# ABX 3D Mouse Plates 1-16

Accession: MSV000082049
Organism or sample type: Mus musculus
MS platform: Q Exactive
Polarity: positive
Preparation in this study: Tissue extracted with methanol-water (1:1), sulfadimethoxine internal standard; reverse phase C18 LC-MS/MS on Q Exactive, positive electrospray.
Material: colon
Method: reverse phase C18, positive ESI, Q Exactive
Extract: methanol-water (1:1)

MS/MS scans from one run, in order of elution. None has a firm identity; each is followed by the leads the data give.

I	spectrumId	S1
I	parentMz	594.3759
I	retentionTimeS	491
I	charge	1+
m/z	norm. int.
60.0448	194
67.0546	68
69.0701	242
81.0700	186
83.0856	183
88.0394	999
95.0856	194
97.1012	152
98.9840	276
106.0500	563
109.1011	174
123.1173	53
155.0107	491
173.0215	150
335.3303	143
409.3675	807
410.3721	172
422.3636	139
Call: Likely formula C29H56NO9P ([M+H]+, ion C29H57NO9P+).
Peak assignments: 422.3636: C26H48NO3+; 409.3675: C26H49O3+; 335.3303: C23H43O+; 173.0215: C3H10O6P+; 155.0107: C3H8O5P+; 123.1173: C9H15+; 109.1011: C8H13+; 106.0500: C3H8NO3+; 98.9840: H4O4P+; 97.1012: C7H13+; 95.0856: C7H11+; 88.0394: C3H6NO2+; 83.0856: C6H11+; 81.0700: C6H9+; 69.0701: C5H9+; 67.0546: C5H7+; 60.0448: C2H6NO+

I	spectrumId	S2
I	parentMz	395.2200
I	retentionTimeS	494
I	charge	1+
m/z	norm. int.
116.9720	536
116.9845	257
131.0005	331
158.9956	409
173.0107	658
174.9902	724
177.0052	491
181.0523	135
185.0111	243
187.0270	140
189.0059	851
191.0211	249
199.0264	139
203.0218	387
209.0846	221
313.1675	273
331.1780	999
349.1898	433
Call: Formula: undetermined. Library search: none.

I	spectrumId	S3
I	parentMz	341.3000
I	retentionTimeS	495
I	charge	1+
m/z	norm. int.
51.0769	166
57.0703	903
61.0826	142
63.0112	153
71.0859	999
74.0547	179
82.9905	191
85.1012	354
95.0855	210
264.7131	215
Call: Low-mass fragments fit 95.0855 C7H11+, 85.1012 C6H13+, 71.0859 C5H11+, 57.0703 C4H9+. Formula candidates: C20H41N2S+, score 0.09. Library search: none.

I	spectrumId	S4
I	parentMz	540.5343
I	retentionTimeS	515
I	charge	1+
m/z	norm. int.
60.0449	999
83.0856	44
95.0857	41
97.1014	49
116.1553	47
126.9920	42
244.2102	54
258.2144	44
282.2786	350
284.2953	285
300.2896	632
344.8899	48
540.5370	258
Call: Best ion formula, uncertain: C34H70NO3+.
Peak assignments: 540.5370: precursor; 300.2896: C18H38NO2+; 284.2953: C18H38NO+; 282.2786: C18H36NO+; 97.1014: C7H13+; 95.0857: C7H11+; 83.0856: C6H11+; 60.0449: C2H6NO+

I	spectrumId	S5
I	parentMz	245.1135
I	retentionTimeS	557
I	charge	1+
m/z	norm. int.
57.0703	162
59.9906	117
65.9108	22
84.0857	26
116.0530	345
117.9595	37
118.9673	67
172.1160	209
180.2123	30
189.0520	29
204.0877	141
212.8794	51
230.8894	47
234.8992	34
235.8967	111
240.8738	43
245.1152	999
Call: Best ion formula, uncertain: C11H21N2S2+.
Peak assignments: 245.1152: precursor; 204.0877: C9H18NS2+; 189.0520: C7H13N2S2+; 172.1160: C9H18NS+; 116.0530: C5H10NS+; 59.9906: CH2NS+; 57.0703: C4H9+

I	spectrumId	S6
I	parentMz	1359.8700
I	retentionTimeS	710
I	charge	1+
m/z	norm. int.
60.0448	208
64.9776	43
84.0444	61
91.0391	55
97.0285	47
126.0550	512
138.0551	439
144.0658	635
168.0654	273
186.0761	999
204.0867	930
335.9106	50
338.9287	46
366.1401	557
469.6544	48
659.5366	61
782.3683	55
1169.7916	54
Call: Low-mass fragments fit 144.0658 C6H10NO3+, 91.0391 C3H7O3+, 84.0444 C4H6NO+, 60.0448 C2H6NO+. Formula: undetermined. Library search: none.

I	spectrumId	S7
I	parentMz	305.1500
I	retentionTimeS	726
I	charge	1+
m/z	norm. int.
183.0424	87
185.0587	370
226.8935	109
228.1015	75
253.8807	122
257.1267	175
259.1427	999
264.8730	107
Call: Best ion formula, uncertain: C16H21N2O4+. This spectrum alone may not be enough to confirm it.
Peak assignments: 259.1427: C15H19N2O2+; 228.1015: C14H14NO2+; 185.0587: C12H9O2+
